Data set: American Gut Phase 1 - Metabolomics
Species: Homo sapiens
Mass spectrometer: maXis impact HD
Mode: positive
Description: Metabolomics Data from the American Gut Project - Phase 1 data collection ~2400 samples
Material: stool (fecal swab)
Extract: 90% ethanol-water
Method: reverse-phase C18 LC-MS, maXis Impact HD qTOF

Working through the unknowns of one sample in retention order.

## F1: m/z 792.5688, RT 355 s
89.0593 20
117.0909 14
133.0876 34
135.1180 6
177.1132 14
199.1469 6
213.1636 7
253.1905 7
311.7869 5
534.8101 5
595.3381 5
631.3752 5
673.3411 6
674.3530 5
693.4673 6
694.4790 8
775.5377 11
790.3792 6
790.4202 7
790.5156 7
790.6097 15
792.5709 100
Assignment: Neutral losses: NH3 to 775.5377. By mass alone: 89.0593 C4H9O2+. Often a marker: 89.0593 (polyethylene glycol unit); isomers are possible. Formula: undetermined. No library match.

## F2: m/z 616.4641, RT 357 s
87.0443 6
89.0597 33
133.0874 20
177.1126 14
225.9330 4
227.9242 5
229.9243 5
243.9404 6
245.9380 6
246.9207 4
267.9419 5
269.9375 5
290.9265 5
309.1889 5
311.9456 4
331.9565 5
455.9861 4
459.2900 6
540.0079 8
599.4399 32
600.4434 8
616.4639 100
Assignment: Best ion formula, uncertain: C30H66NO11+.

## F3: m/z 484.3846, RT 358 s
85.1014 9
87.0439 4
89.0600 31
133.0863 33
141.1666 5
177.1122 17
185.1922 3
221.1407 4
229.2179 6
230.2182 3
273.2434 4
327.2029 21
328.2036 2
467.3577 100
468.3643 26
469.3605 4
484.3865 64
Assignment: [M+NH4]+ of C24H50O8; a weak lead is CCCCCCCCCCOCCOCCOCCOCCOCCOCCOCCO or something close to it. Likely class: Organooxygen compounds. Confidence 0.59.
Peaks:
- 484.3865 = C24H54NO8+ (precursor)
- 467.3577 = C24H51O8+
- 89.0600 = C4H9O2+
- 85.1014 = C6H13+
Structure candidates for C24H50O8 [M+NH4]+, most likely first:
- 0.59 CCCCCCCCCCOCCOCCOCCOCCOCCOCCOCCO
- 0.06 CC(C)CCCCCCCOCCOCCOCCOCCOCCOCCOCCO
- 0.35 something else

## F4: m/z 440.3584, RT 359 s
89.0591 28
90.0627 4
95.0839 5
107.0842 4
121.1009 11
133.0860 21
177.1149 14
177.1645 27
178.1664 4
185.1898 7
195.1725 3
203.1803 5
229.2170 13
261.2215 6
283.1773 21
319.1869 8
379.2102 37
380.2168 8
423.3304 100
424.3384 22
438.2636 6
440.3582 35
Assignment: [M+NH4]+ of C22H46O7; a weak lead is CCCCCCCCCCOCCOCCOCCOCCOCCOCCO or something close to it. Likely class: Organooxygen compounds. Confidence 0.59.
Peaks:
- 440.3582 = C22H50NO7+ (precursor)
- 423.3304 = C22H47O7+
- 229.2170 = C14H29O2+
- 203.1803 = C15H23+
- 185.1898 = C12H25O+
- 177.1645 = C13H21+
- 121.1009 = C9H13+
- 89.0591 = C4H9O2+
Structure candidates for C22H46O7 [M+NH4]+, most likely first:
- 0.59 CCCCCCCCCCOCCOCCOCCOCCOCCOCCO
- 0.05 CC(C)CCCCCCCOCCOCCOCCOCCOCCOCCO
- 0.03 CCCCCC(CCC)COCCOCCOCCOCCOCCOCCO
- 0.33 something else

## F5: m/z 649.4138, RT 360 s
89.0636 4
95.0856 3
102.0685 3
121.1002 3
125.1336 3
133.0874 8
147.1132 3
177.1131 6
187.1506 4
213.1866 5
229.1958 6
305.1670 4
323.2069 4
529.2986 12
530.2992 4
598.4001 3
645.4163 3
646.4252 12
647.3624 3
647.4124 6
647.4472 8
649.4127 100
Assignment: Best ion formula, uncertain: C31H62NaO12+. Another ion of the same compound would help confirm this.

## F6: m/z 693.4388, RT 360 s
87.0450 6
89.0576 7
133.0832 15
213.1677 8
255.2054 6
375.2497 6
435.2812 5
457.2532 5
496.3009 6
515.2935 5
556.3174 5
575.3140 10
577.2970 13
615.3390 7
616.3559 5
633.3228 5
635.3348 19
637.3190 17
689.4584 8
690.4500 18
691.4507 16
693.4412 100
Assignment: Formula: undetermined. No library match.

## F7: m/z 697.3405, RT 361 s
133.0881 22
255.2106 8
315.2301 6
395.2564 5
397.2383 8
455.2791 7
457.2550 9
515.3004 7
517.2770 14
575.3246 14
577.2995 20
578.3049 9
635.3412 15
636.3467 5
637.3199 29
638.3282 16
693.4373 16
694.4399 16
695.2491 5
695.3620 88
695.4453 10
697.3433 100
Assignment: Best ion formula, uncertain: C33H54NaO14+. This scan alone may not settle the call.

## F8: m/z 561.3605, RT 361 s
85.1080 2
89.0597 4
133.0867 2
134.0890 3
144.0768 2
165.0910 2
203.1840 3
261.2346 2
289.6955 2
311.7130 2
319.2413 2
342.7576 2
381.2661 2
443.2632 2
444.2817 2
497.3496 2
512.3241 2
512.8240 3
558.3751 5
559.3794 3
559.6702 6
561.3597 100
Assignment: Best ion formula, uncertain: C27H54NaO10+. Another ion of the same compound would help confirm this.

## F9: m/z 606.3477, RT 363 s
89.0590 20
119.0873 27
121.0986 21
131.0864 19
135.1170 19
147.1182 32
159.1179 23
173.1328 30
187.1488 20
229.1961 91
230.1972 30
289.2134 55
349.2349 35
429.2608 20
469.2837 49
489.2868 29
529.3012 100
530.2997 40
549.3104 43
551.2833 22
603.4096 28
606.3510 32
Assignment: Best ion formula, uncertain: C29H52NO12+. This scan alone may not settle the call. Confidence 0.81.
Peaks:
- 606.3510 = C29H52NO12+ (precursor)
- 549.3104 = C26H47NO11+•
- 529.3012 = C27H45O10+
- 489.2868 = C21H45O12+
- 469.2837 = C28H39NO5+•
- 429.2608 = C26H37O5+
- 349.2349 = C21H33O4+
- 187.1488 = C14H19+
- 173.1328 = C13H17+
- 135.1170 = C10H15+
- 89.0590 = C4H9O2+

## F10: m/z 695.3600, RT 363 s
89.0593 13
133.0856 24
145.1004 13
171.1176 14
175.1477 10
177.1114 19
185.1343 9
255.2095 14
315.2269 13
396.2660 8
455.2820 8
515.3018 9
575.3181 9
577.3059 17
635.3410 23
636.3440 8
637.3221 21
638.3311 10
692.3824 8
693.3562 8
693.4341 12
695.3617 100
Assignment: Best ion formula, uncertain: C36H55O13+. This scan alone may not settle the call. Confidence 0.80.
Peaks:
- 695.3617 = C36H55O13+ (precursor)
- 638.3311 = C33H50O12+•
- 637.3221 = C33H49O12+
- 635.3410 = C34H51O11+
- 575.3181 = C32H47O9+
- 515.3018 = C30H43O7+
- 455.2820 = C21H43O10+
- 396.2660 = C26H36O3+•
- 255.2095 = C19H27+
- 175.1477 = C13H19+
- 145.1004 = C11H13+
- 89.0593 = C4H9O2+

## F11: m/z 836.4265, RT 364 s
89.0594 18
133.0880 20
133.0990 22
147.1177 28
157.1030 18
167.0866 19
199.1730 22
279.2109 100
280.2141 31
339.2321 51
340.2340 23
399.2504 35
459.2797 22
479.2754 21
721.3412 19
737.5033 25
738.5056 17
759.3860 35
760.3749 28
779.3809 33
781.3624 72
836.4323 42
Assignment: Best ion formula, uncertain: C39H66NO18+. This scan alone may not settle the call. Confidence 0.79.
Peaks:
- 836.4323 = C39H66NO18+ (precursor)
- 760.3749 = C36H58NO16+
- 759.3860 = C33H61NO18+•
- 721.3412 = C37H53O14+
- 459.2797 = C20H43O11+
- 399.2504 = C25H35O4+
- 339.2321 = C23H31O2+
- 279.2109 = C21H27+
- 89.0594 = C4H9O2+

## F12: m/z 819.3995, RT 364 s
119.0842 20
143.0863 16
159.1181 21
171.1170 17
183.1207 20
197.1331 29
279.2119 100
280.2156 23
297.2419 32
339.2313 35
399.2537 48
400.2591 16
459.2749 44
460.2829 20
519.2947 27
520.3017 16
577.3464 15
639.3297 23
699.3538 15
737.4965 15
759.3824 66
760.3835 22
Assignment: Best ion formula, uncertain: C39H63O18+. This scan alone may not settle the call. Confidence 0.75.
Peaks:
- 759.3824 = C37H59O16+
- 699.3538 = C35H55O14+
- 520.3017 = C29H44O8+•
- 519.2947 = C29H43O8+
- 460.2829 = C27H40O6+•
- 459.2749 = C27H39O6+
- 399.2537 = C25H35O4+
- 339.2313 = C23H31O2+
- 297.2419 = C18H33O3+
- 279.2119 = C21H27+
- 197.1331 = C15H17+
- 171.1170 = C13H15+
- 143.0863 = C11H11+

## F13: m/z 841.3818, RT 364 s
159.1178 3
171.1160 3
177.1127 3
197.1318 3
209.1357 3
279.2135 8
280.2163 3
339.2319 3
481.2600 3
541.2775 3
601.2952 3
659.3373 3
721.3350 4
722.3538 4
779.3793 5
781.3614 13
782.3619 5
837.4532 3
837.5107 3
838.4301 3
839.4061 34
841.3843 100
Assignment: Best ion formula, uncertain: C39H62NaO18+. Another ion of the same compound would help confirm this.

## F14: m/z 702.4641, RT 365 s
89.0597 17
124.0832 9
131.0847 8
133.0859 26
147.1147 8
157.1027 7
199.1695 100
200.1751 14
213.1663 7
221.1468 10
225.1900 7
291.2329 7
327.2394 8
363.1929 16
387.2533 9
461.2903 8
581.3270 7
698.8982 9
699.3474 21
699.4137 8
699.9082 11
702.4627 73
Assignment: Best ion formula, uncertain: C33H68NO14+. This scan alone may not settle the call. Confidence 0.70.
Peaks:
- 702.4627 = C33H68NO14+ (precursor)
- 363.1929 = C24H27O3+
- 291.2329 = C19H31O2+
- 199.1695 = C12H23O2+
- 131.0847 = C10H11+
- 89.0597 = C4H9O2+

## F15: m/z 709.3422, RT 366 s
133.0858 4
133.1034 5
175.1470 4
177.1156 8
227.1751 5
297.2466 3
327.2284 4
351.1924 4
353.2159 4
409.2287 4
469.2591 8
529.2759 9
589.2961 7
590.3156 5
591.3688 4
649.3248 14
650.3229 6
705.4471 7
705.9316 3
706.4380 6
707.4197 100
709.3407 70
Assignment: Best ion formula, uncertain: C34H54NaO14+. This scan alone may not settle the call.

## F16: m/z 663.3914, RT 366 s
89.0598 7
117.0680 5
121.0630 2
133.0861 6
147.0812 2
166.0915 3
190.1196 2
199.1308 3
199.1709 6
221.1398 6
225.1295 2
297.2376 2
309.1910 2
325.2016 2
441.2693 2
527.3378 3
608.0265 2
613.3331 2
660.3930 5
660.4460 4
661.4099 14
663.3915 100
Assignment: Best ion formula, uncertain: C33H59O13+. This scan alone may not settle the call.

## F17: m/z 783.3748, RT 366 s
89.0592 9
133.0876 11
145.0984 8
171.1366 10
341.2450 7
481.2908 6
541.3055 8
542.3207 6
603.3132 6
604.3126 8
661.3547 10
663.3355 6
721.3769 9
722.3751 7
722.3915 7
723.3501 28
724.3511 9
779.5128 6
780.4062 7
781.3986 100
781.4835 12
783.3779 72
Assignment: Neutral losses: C2H4O2 to 723.3501. By mass alone: 89.0592 C4H9O2+. Formula: undetermined. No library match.

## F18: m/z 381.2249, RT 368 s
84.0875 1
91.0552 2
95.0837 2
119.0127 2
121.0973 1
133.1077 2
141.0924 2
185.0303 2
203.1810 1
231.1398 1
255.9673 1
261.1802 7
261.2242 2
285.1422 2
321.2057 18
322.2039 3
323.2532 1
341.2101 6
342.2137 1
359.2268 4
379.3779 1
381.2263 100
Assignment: Best ion formula, uncertain: C19H34NaO6+. This scan alone may not settle the call.

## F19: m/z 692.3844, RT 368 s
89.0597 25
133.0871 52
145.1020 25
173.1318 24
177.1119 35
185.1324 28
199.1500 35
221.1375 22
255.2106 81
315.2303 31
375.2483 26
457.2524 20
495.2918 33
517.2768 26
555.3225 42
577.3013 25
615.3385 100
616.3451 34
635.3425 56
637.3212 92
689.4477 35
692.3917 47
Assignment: Best ion formula, uncertain: C33H58NO14+. This scan alone may not settle the call. Confidence 0.76.
Peaks:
- 692.3917 = C33H58NO14+ (precursor)
- 616.3451 = C31H52O12+•
- 615.3385 = C31H51O12+
- 577.3013 = C31H45O10+
- 495.2918 = C27H43O8+
- 315.2303 = C21H31O2+
- 255.2106 = C19H27+
- 221.1375 = C10H21O5+
- 185.1324 = C14H17+
- 173.1318 = C13H17+
- 89.0597 = C4H9O2+

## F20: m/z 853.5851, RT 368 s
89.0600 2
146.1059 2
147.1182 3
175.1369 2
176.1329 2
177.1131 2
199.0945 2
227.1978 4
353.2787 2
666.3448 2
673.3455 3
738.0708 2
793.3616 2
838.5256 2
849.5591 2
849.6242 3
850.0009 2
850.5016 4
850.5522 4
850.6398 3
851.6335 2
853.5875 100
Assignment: Ion formula C42H86NaO15+; adduct and structure open. Another ion of the same compound would help confirm this.

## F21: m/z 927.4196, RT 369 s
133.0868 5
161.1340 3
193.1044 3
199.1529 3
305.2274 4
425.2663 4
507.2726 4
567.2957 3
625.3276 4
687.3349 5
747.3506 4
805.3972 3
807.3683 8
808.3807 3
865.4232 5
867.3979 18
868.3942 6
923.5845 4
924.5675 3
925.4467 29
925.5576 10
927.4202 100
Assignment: Best ion formula, uncertain: C43H68NaO20+. This scan alone may not settle the call.

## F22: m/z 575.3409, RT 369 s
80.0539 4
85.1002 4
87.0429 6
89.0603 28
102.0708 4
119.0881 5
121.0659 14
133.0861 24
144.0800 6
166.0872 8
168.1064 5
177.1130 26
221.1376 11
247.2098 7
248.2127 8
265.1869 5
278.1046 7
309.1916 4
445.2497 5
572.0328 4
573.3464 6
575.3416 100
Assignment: By mass alone: 144.0800 C10H10N+, 89.0603 C4H9O2+, 87.0429 C4H7O2+, 85.1002 C6H13+. Often a marker: 89.0603 (polyethylene glycol unit); isomers are possible. Formula: undetermined. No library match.
